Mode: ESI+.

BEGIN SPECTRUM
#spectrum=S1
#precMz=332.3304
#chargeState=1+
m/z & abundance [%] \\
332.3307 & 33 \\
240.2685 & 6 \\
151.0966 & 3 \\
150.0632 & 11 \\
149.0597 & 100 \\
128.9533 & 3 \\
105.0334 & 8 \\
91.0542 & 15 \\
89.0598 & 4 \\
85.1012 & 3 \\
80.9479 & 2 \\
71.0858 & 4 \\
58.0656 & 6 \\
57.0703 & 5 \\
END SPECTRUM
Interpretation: Composition C23H42N+; not identified further. Some main peaks are unassigned, so the spectrum may be mixed. It comes off at 4.7 min.

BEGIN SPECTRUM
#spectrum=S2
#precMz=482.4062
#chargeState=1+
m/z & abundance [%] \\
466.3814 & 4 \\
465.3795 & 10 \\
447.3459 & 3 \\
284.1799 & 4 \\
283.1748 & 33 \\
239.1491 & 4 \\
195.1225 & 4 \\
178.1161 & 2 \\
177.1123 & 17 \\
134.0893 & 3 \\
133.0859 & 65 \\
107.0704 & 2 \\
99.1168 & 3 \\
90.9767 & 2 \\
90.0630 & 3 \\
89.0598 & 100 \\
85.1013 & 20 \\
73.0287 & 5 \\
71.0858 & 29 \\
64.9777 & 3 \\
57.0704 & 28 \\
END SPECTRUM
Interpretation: Ion C25H56NO7+, likely [M+NH4]+ of C25H52O7; structure open. Class: Organooxygen compounds. It comes off at 4.7 min.
Ranked candidates for C25H52O7 [M+NH4]+: 28% CCCCCCCCCCCCCOCCOCCOCCOCCOCCOCCO | 6% CCCCCCCCCCCC(C)OCCOCCOCCOCCOCCOCCO (in silico) | 66% other
Annotated peaks: m/z 57.0704 C4H9+ | m/z 71.0858 C5H11+ | m/z 73.0287 C3H5O2+ | m/z 85.1013 C6H13+ | m/z 195.1225 C8H19O5+ | m/z 283.1748 C12H27O7+ (loss of C13H29N) | m/z 465.3795 C25H53O7+ (loss of NH3)

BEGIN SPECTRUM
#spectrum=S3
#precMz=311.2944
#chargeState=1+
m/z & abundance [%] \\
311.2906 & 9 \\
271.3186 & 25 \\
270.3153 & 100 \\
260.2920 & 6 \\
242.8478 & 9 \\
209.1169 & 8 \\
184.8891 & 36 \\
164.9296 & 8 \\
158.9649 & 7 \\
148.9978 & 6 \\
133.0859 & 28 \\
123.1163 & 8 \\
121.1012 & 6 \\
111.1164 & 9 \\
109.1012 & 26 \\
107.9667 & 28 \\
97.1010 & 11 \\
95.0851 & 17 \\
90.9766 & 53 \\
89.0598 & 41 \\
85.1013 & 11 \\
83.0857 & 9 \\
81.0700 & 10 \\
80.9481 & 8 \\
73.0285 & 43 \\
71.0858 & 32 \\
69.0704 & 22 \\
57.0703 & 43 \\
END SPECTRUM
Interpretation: Best ion formula, uncertain: C20H39O2+. It comes off at 4.9 min.

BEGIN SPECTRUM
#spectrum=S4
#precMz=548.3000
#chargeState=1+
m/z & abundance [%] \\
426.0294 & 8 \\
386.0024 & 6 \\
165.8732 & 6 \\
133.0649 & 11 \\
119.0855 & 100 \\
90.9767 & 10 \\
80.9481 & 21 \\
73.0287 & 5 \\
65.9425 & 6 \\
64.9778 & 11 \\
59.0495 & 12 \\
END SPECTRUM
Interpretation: Low-mass fragments fit 119.0855 C9H11+, 73.0287 C3H5O2+, 59.0495 C3H7O+. Formula candidates: C33H42NO6+ (score 0.31, explains 48%); C26H47NO9P+ (score 0.19, explains 56%). It comes off at 5.1 min.

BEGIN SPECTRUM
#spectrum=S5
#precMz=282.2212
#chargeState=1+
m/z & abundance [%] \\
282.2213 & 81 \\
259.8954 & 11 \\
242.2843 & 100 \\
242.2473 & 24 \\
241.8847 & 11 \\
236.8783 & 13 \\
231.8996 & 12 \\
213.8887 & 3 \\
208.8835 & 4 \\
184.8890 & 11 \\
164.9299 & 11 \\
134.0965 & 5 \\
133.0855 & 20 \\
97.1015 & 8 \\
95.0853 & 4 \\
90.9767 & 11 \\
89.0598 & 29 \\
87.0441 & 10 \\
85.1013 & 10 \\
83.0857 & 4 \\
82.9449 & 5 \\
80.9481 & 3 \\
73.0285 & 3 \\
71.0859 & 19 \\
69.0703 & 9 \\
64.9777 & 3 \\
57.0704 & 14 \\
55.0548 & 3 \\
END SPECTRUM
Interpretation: Best ion formula, uncertain: C20H28N+. This spectrum alone may not be enough to confirm it. Some main peaks are unassigned, so the spectrum may be mixed. It comes off at 5.2 min.

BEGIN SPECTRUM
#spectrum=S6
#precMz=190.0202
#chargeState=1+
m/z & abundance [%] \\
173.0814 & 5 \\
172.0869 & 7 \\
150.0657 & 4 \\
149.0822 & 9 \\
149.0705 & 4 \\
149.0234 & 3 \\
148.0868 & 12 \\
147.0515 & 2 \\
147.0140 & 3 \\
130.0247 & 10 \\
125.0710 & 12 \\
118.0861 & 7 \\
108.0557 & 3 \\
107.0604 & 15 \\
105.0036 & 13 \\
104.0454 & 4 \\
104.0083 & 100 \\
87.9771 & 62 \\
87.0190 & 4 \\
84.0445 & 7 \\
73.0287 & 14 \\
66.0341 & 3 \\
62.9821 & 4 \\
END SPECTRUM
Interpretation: No annotation. It comes off at 5.3 min.

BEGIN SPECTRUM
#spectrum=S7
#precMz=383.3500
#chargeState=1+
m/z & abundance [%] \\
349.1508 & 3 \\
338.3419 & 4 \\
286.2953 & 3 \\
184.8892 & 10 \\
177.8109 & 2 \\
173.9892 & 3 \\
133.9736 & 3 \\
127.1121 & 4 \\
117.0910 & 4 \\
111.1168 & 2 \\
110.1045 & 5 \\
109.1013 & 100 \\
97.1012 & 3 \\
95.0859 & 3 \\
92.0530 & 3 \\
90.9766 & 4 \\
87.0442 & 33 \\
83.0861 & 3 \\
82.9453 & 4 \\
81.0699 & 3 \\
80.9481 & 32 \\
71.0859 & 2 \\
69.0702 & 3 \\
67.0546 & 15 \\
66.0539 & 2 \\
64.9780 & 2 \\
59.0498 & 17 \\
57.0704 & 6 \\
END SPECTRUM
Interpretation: Ion C24H47O3+, likely [M+H]+ of C24H46O3; structure open. Class: Fatty Acyls. It comes off at 5.4 min.
Annotated peaks: m/z 57.0704 C4H9+ | m/z 59.0498 C3H7O+ | m/z 67.0546 C5H7+ | m/z 87.0442 C4H7O2+ | m/z 109.1013 C8H13+ | m/z 127.1121 C8H15O+

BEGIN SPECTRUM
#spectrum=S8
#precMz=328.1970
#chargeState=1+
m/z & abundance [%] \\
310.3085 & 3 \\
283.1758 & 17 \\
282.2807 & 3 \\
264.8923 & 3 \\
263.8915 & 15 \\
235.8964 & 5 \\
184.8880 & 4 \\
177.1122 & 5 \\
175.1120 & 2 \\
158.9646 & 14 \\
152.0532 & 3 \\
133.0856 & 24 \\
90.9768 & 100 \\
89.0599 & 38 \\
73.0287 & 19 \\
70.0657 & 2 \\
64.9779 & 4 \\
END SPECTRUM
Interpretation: Composition C13H30NO8+; not identified further. A better scan would help confirm this. Some main peaks are unassigned, so the spectrum may be mixed. It comes off at 5.5 min.

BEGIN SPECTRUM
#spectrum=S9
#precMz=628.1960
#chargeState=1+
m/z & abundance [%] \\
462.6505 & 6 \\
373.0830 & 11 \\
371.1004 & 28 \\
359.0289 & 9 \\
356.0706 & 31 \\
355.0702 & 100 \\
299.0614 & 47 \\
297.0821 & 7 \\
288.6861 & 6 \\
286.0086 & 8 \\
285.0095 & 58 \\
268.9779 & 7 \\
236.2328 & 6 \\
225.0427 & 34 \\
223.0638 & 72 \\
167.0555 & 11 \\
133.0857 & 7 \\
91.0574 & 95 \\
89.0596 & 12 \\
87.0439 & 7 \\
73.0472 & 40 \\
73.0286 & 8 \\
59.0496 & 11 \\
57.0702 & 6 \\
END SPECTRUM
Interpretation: Likely siloxane background ion. It comes off at 5.5 min.

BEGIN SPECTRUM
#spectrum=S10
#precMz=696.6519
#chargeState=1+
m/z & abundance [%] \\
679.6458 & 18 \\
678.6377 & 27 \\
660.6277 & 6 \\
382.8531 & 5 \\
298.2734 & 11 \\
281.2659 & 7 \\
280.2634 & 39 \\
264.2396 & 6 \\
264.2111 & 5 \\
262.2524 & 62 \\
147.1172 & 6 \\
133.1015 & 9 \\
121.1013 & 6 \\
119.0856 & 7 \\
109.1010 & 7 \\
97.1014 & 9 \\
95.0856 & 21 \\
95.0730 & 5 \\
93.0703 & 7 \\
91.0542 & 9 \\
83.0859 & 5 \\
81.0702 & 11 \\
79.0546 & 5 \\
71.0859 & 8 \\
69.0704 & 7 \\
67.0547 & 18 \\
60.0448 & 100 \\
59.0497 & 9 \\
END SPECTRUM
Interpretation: Best ion formula, uncertain: C43H86NO5+. It comes off at 6.0 min.
Annotated peaks: m/z 59.0497 C3H7O+ | m/z 60.0448 C2H6NO+ | m/z 67.0547 C5H7+ | m/z 69.0704 C5H9+ | m/z 71.0859 C5H11+ | m/z 79.0546 C6H7+ | m/z 81.0702 C6H9+ | m/z 83.0859 C6H11+ | m/z 91.0542 C7H7+ | m/z 93.0703 C7H9+ | m/z 95.0856 C7H11+ | m/z 97.1014 C7H13+ | m/z 109.1010 C8H13+ | m/z 119.0856 C9H11+ | m/z 121.1013 C9H13+ | m/z 133.1015 C10H13+ | m/z 147.1172 C11H15+ | m/z 262.2524 C18H32N+ | m/z 280.2634 C18H34NO+ | m/z 298.2734 C18H36NO2+ | m/z 660.6277 C43H82NO3+ (loss of 2 H2O) | m/z 678.6377 C43H84NO4+ (loss of H2O)

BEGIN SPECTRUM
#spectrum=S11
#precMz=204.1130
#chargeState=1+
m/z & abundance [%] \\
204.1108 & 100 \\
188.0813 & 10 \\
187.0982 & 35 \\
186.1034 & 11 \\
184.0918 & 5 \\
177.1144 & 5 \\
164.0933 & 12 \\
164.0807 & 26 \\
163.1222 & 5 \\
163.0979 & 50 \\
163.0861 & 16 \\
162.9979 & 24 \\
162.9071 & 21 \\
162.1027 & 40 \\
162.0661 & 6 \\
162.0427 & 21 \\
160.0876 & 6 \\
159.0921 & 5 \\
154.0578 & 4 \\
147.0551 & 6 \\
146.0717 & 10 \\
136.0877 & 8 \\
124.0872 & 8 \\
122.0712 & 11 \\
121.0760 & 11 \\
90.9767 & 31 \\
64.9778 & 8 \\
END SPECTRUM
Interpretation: Neutral losses: H2O to 186.1034, C2H2O to 162.1027, C3H6 to 162.0661, CH3NO to 159.0921. Low-mass fragments fit 159.0921 C10H11N2+, 122.0712 C6H8N3+, 121.0760 C7H9N2+. It comes off at 6.5 min.

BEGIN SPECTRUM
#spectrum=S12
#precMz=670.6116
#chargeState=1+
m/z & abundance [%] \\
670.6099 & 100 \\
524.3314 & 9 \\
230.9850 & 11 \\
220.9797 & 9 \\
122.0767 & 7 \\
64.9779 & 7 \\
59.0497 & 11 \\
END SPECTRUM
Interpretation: Best ion formula, uncertain: C42H81NNaO3+. Another ion of the same compound would help confirm this. It comes off at 6.6 min.

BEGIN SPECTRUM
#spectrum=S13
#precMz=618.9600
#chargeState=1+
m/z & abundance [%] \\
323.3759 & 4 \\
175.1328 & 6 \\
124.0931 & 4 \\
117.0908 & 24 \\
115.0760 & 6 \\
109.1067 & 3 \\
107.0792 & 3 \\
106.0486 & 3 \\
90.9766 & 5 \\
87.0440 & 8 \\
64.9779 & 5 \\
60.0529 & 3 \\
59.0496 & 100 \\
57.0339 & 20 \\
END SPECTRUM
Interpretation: Low-mass fragments fit 115.0760 C6H11O2+, 87.0440 C4H7O2+, 59.0496 C3H7O+, 57.0339 C3H5O+. It comes off at 6.6 min.

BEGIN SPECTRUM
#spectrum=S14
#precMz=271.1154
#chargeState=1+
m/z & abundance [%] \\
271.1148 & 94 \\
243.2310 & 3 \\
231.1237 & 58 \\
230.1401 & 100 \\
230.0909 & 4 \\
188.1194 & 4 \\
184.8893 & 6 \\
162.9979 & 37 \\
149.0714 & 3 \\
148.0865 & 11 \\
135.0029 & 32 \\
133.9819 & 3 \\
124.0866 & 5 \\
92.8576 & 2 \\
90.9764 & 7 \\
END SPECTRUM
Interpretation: Low-mass fragments fit 148.0865 C8H10N3+, 124.0866 C6H10N3+. It comes off at 6.7 min.

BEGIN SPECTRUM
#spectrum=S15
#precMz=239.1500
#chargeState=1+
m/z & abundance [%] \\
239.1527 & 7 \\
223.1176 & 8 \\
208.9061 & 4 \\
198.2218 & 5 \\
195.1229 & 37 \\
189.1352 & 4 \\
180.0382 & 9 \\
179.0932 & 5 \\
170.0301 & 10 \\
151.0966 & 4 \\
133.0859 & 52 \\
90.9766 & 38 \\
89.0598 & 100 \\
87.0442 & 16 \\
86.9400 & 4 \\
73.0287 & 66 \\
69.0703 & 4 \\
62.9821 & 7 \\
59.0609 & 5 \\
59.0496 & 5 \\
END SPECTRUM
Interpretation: Likely pentaethylene glycol, OCCOCCOCCOCCOCCO (C10H22O6, [M+H]+). Class: Organooxygen compounds. It comes off at 6.7 min.
Ranked candidates for C10H22O6 [M+H]+: 85% pentaethylene glycol, OCCOCCOCCOCCOCCO | 15% other
Annotated peaks: m/z 59.0496 C3H7O+ (loss of C7H16O5) | m/z 73.0287 C3H5O2+ (loss of C7H18O4) | m/z 87.0442 C4H7O2+ (loss of C6H16O4) | m/z 89.0598 C4H9O2+ (piece *CCOCCO) | m/z 133.0859 C6H13O3+ (piece *CCOCCOCCO) | m/z 151.0966 C6H15O4+ (piece *OCCOCCOCCO) | m/z 195.1229 C8H19O5+ (loss of C2H4O) | m/z 223.1176 C9H19O6+ (loss of CH4)

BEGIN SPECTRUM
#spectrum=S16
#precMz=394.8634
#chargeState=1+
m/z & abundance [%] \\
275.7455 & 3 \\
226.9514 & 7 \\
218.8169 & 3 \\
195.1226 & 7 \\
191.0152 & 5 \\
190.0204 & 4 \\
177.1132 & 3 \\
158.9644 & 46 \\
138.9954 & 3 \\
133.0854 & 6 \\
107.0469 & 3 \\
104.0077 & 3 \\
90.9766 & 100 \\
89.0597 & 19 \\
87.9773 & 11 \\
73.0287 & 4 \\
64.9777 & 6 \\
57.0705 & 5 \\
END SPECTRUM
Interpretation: Likely inorganic or metal-containing ion. It comes off at 6.9 min.

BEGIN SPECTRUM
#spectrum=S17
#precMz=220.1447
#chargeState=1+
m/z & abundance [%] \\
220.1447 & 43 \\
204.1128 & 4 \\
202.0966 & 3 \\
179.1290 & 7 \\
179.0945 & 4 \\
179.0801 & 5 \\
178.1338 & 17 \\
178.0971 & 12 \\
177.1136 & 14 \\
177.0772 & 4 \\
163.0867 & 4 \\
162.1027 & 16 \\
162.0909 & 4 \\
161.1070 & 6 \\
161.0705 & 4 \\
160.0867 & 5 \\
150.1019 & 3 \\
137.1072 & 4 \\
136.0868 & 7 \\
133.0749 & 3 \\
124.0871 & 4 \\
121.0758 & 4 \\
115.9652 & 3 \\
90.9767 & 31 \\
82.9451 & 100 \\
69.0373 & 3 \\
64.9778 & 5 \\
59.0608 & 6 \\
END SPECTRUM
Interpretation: Best ion formula, uncertain: C12H18N3O+. Another ion of the same compound would help confirm this. It comes off at 7.1 min.

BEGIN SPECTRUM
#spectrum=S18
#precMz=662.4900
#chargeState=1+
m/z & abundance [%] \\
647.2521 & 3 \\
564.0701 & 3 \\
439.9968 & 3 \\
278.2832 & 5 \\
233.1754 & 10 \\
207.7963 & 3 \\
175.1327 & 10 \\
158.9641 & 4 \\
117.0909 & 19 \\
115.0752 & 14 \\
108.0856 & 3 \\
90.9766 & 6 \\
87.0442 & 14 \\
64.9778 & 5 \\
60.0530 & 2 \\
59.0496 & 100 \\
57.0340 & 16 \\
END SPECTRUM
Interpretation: Low-mass fragments fit 87.0442 C4H7O2+, 59.0496 C3H7O+, 57.0340 C3H5O+. Formula candidates: C39H69NO5P+ (score 0.38, explains 72%). It comes off at 7.5 min.

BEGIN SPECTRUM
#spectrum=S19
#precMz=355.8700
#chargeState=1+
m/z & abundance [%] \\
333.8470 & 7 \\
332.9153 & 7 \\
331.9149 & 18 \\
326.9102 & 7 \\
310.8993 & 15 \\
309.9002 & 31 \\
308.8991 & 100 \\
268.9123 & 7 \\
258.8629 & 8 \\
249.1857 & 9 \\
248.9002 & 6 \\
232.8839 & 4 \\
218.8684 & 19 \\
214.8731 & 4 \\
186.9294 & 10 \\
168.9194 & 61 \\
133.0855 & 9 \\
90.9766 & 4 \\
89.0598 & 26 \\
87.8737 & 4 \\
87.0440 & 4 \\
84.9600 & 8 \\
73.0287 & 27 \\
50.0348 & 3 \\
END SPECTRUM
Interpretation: Likely inorganic or metal-containing ion. It comes off at 7.9 min.

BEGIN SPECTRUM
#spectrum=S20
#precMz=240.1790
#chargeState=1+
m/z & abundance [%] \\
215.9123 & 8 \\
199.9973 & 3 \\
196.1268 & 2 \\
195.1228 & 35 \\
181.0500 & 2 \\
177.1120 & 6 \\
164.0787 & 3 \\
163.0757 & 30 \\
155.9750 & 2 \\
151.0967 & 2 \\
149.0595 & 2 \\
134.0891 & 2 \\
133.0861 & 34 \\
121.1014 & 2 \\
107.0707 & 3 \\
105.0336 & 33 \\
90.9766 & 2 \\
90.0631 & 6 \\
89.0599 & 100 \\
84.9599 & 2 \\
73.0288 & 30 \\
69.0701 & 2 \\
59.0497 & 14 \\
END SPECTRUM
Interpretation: [M+NH4]+ of C10H22O5; a weak lead is 3,6,9,12-Tetraoxatetradecan-1-ol, CCOCCOCCOCCOCCO or something close to it. It comes off at 8.0 min.
Ranked candidates for C10H22O5 [M+NH4]+: 43% 3,6,9,12-Tetraoxatetradecan-1-ol, CCOCCOCCOCCOCCO | 57% other
Annotated peaks: m/z 59.0497 C3H7O+ (loss of C7H19NO4) | m/z 73.0288 C3H5O2+ (loss of C7H21NO3) | m/z 89.0599 C4H9O2+ (loss of C6H17NO3) | m/z 177.1120 C8H17O4+ (loss of C2H9NO) | m/z 195.1228 C8H19O5+ (loss of C2H7N)

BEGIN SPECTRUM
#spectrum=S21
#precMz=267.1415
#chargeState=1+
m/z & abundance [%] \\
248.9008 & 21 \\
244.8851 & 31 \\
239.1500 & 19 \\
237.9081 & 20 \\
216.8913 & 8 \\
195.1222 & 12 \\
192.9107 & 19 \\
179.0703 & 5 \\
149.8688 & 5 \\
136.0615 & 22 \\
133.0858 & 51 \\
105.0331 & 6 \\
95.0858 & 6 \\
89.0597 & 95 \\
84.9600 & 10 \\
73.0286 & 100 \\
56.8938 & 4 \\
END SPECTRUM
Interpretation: Low-mass fragments fit 95.0858 C7H11+, 89.0597 C4H9O2+, 73.0286 C3H5O2+. It comes off at 8.6 min.

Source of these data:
Instrument: Q Exactive
Study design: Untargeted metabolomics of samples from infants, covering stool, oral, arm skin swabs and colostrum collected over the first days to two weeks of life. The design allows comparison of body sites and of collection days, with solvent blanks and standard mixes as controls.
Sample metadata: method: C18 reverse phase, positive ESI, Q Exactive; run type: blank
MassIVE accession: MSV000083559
